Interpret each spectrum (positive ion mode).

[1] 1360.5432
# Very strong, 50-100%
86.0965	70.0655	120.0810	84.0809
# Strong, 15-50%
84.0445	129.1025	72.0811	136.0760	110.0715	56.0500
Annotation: Low-mass fragments fit 136.0760 C8H10NO+, 129.1025 C6H13N2O+, 120.0810 C8H10N+, 110.0715 C5H8N3+, 86.0965 C5H12N+, 84.0809 C5H10N+, 84.0445 C4H6NO+, 72.0811 C4H10N+, 70.0655 C4H8N+, 56.0500 C3H6N+. Eluted at 3.9 min.

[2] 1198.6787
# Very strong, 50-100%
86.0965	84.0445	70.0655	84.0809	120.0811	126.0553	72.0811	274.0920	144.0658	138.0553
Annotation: Low-mass fragments fit 144.0658 C6H10NO3+, 138.0553 C7H8NO2+, 126.0553 C6H8NO2+, 120.0811 C8H10N+, 86.0965 C5H12N+, 84.0809 C5H10N+, 84.0445 C4H6NO+, 72.0811 C4H10N+, 70.0655 C4H8N+. Eluted at 3.9 min.

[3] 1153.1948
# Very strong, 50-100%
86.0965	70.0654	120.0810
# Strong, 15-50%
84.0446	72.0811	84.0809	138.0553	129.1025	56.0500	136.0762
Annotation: Low-mass fragments fit 138.0553 C7H8NO2+, 136.0762 C8H10NO+, 129.1025 C6H13N2O+, 120.0810 C8H10N+, 86.0965 C5H12N+, 84.0809 C5H10N+, 84.0446 C4H6NO+, 72.0811 C4H10N+, 70.0654 C4H8N+, 56.0500 C3H6N+. Eluted at 4.1 min.

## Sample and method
Source: Homo sapiens
MS platform: Q Exactive
Study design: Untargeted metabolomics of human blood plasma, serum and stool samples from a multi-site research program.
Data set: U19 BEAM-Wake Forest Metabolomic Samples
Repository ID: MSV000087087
